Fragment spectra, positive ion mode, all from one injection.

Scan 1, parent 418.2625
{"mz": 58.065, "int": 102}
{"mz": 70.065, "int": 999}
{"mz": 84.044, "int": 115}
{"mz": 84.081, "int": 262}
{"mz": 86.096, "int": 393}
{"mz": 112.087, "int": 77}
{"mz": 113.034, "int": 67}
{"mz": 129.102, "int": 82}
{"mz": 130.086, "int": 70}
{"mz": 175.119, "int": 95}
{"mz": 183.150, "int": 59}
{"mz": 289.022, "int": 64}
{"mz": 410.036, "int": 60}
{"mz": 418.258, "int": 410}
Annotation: Fragments with one fitting formula: 130.086 C6H12NO2+, 129.102 C6H13N2O+, 113.034 C4H5N2O2+, 112.087 C5H10N3+, 86.096 C5H12N+, 84.081 C5H10N+, 84.044 C4H6NO+, 70.065 C4H8N+, 58.065 C3H8N+. tR 185 s.

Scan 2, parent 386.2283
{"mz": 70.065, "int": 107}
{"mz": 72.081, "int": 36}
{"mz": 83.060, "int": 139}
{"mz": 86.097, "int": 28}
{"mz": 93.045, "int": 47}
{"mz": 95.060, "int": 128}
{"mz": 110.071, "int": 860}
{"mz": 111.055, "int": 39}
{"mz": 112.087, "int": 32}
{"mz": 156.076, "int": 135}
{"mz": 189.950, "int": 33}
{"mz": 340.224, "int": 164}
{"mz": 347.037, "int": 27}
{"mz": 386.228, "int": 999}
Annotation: Best ion formula, uncertain: C18H32N3O6+. Likely class: Carboxylic acids and derivatives. tR 201 s.
Peaks: 70.065 C4H8N+ | 72.081 C4H10N+ | 83.060 C4H7N2+ | 93.045 C5H5N2+ | 95.060 C5H7N2+ | 110.071 C5H8N3+ | 111.055 C5H7N2O+ | 156.076 C6H10N3O2+ | 386.228 precursor

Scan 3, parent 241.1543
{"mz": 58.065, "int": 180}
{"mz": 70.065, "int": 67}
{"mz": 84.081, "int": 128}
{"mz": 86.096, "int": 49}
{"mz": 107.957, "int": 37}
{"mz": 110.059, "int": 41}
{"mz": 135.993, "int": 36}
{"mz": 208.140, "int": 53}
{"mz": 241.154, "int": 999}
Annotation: The ion is C12H21N2O3+. tR 66 s.
Structure candidates, most likely first: N,N-dimethyl-prolyl-proline, C[N+]1(C)CCCC1C(=O)N1CCCC1C(=O)O as [M]+ 30% | CN(C)CC1(C(=O)N2CCCC2C(=O)O)CC1 as [M+H]+ (in silico) 3% | CN(C)CCC=CC(=O)N1CCCC1C(=O)O as [M+H]+ (in silico) 3% | something else 64%
Peaks: 58.065 C3H8N+ | 70.065 C4H8N+ | 84.081 C5H10N+ | 86.096 C5H12N+ | 110.059 C6H8NO+ | 241.154 precursor

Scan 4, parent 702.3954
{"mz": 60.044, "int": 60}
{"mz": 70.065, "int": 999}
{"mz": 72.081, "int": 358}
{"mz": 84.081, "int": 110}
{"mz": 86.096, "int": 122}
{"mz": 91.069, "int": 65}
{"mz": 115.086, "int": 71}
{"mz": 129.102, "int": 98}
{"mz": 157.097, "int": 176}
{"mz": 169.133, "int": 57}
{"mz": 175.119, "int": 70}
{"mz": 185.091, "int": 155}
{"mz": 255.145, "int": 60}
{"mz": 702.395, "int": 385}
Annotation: Candidate ion formulas, none certain: C37H56N3O10+ (88% of fragment height). Fragments with one fitting formula: 157.097 C7H13N2O2+, 129.102 C6H13N2O+, 115.086 C5H11N2O+, 86.096 C5H12N+, 84.081 C5H10N+, 72.081 C4H10N+, 70.065 C4H8N+, 60.044 C2H6NO+. tR 218 s.

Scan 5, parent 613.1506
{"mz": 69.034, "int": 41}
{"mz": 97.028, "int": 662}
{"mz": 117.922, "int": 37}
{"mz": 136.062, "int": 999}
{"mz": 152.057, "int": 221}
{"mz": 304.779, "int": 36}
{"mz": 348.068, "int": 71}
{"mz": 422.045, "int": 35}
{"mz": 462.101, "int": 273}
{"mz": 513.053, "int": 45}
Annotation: Likely formula C20H25N10O11P ([M+H]+, ion C20H26N10O11P+). Likely class: Purine nucleotides. tR 64 s.
Structure candidates for C20H25N10O11P [M+H]+, most likely first: Nc1nc2c(ncn2C2OC(CO)C(OP(=O)(O)OCC3OC(n4cnc5c(N)ncnc54)C(O)C3O)C2O)c(=O)[nH]1 14% | Nc1nc2c(ncn2C2OC(CO)C(O)C2OP(=O)(O)OCC2OC(n3cnc4c(N)ncnc43)C(O)C2O)c(=O)[nH]1 10% | Nc1nc2c(ncn2C2OC(COP(=O)(O)OC3C(CO)OC(n4cnc5c(N)ncnc54)C3O)C(O)C2O)c(=O)[nH]1 8% | something else 68%
Peaks: 69.034 C4H5O+ | 97.028 C5H5O2+ | 136.062 C5H6N5+ | 152.057 C5H6N5O+

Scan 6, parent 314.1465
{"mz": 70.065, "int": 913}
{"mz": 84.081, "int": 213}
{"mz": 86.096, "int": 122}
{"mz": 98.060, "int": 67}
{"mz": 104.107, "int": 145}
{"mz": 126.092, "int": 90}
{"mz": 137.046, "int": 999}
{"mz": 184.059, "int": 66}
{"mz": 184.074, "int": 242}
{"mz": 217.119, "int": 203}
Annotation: Fragments with one fitting formula: 137.046 C5H5N4O+, 126.092 C7H12NO+, 104.107 C5H14NO+, 98.060 C5H8NO+, 86.096 C5H12N+, 84.081 C5H10N+, 70.065 C4H8N+. tR 63 s.

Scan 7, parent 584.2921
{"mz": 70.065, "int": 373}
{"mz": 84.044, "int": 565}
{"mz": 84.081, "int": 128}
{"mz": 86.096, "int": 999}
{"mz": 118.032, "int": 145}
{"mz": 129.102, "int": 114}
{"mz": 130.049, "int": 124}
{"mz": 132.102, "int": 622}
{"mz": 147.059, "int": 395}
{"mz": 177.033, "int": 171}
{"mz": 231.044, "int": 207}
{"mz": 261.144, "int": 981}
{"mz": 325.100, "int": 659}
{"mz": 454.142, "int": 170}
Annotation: Fragments with one fitting formula: 132.102 C6H14NO2+, 130.049 C5H8NO3+, 129.102 C6H13N2O+, 86.096 C5H12N+, 84.081 C5H10N+, 84.044 C4H6NO+, 70.065 C4H8N+. tR 198 s.

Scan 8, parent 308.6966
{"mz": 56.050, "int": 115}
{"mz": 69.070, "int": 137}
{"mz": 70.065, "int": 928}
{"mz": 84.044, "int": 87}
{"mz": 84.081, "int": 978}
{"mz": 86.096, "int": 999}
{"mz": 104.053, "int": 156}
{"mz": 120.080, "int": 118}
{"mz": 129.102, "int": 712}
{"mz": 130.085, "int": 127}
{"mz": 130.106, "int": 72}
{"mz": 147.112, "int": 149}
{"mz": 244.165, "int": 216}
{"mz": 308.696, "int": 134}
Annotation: Fragments with one fitting formula: 86.096 C5H12N+, 84.081 C5H10N+, 84.044 C4H6NO+, 70.065 C4H8N+, 69.070 C5H9+, 56.050 C3H6N+. tR 189 s.

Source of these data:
Source: Mus musculus
Instrument: Q Exactive
Study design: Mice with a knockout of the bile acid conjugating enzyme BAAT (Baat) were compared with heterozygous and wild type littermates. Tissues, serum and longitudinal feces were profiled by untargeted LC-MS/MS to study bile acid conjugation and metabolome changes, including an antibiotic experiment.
Material: cecum
Extract: 70% methanol
Genotype: Baat knockout
Dataset: BAAT knockout mouse metabolome
Accession: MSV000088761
